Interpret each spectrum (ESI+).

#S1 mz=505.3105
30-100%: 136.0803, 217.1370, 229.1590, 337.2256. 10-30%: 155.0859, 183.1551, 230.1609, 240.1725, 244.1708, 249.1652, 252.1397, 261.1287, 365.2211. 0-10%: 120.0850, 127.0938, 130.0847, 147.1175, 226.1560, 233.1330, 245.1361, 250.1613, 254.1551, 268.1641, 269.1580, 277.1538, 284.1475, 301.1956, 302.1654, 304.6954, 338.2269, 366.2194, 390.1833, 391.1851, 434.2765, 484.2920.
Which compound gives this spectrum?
C26H41N4O6+; most likely C26H40N4O6 as [M+H]+. No structure assigned. Confidence 0.83. RT 3.2 min.
Peak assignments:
- m/z 147.1175 C11H15+
- m/z 155.0859 C12H11+
- m/z 217.1370 C13H17N2O+
- m/z 226.1560 C11H20N3O2+
- m/z 229.1590 C16H21O+
- m/z 233.1330 C18H17+
- m/z 240.1725 C12H22N3O2+
- m/z 244.1708 C16H22NO+
- m/z 245.1361 C19H17+
- m/z 249.1652 C19H21+
- m/z 250.1613 C18H20N+
- m/z 252.1397 C17H18NO+
- m/z 261.1287 C19H17O+

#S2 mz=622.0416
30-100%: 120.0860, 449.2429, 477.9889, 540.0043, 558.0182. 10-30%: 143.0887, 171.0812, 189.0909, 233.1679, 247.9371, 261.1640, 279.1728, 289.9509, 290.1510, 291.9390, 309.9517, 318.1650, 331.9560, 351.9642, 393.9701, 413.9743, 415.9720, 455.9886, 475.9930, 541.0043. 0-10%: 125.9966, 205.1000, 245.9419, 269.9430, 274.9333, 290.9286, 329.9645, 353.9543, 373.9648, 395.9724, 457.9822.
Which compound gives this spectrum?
Reads as inorganic or metal-containing ion. A better scan would help confirm this. Confidence 0.78. RT 3.7 min.

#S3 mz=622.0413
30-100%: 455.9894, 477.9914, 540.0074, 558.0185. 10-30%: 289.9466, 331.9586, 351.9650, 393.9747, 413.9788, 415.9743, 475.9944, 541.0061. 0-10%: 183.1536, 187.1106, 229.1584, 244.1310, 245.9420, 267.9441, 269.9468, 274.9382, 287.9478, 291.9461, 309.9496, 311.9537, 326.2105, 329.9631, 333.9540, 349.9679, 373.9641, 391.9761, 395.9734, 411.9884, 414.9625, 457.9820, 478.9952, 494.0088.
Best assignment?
Reads as inorganic or metal-containing ion. A better scan would help confirm this. Confidence 0.76. RT 3.1 min.

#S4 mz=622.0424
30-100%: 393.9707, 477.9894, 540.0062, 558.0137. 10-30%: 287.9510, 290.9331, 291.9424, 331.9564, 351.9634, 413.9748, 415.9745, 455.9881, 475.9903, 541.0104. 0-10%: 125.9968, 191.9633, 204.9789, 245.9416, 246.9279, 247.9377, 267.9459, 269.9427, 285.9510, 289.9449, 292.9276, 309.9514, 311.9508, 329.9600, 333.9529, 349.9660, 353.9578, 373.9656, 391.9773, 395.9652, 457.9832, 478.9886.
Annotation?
Reads as inorganic or metal-containing ion. A better scan would help confirm this. Confidence 0.76. RT 1.7 min.

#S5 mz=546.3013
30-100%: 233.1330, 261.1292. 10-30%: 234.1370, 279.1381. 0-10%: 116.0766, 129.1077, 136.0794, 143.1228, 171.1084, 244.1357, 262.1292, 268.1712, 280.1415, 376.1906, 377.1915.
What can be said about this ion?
[M+H]+ of C27H39N5O7; a weak lead is CC(N)C(=O)NC(C(=O)N1CCCC1C(=O)NC(Cc1ccc(O)cc1)C(=O)N1CCCC1C(=O)O)C(C)C or something close to it. Likely class: Polypeptides. Confidence 0.52. RT 2.7 min.
Peak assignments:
- m/z 233.1330 C18H17+
- m/z 261.1292 C19H17O+
Possible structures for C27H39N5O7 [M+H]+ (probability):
- CC(N)C(=O)NC(C(=O)N1CCCC1C(=O)NC(Cc1ccc(O)cc1)C(=O)N1CCCC1C(=O)O)C(C)C 0.33
- something else 0.67

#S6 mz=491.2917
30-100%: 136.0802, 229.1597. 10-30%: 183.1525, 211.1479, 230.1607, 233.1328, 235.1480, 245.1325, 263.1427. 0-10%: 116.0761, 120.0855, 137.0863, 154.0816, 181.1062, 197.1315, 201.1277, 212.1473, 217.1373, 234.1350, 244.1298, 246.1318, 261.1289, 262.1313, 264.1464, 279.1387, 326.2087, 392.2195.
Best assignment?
C25H39N4O6+; most likely C25H38N4O6 as [M+H]+. No structure assigned. A better scan would help confirm this. Confidence 0.75. RT 2.8 min.
Peak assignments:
- m/z 201.1277 C14H17O+
- m/z 211.1479 C16H19+
- m/z 217.1373 C13H17N2O+
- m/z 229.1597 C16H21O+
- m/z 233.1328 C18H17+
- m/z 246.1318 C18H16N+
- m/z 261.1289 C19H17O+
- m/z 279.1387 C14H19N2O4+

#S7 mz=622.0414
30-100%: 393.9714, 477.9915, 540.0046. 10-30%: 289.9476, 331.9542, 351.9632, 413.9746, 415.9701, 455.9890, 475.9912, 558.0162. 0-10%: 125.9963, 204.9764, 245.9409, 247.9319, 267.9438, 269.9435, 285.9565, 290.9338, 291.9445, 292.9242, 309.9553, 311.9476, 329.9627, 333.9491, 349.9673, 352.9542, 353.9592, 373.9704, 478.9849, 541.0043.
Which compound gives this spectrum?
Reads as inorganic or metal-containing ion. A better scan would help confirm this. Confidence 0.75. RT 1.1 min.

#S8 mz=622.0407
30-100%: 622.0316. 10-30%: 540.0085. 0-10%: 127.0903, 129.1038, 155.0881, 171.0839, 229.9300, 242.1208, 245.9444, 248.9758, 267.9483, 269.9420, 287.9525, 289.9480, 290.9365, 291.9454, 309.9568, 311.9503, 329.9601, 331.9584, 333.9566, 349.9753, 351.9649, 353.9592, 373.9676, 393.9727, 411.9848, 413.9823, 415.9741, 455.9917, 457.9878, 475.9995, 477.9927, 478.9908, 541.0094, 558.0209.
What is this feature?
Reads as inorganic or metal-containing ion. A better scan would help confirm this. Confidence 0.78. RT 2.5 min.

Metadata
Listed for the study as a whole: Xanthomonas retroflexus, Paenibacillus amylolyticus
Acquired on: microTOF LC
Time: 48 h
Medium: 50% tryptic soy agar
Extract: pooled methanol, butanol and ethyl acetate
Dataset: Two-Species interaction through pH stabilisation
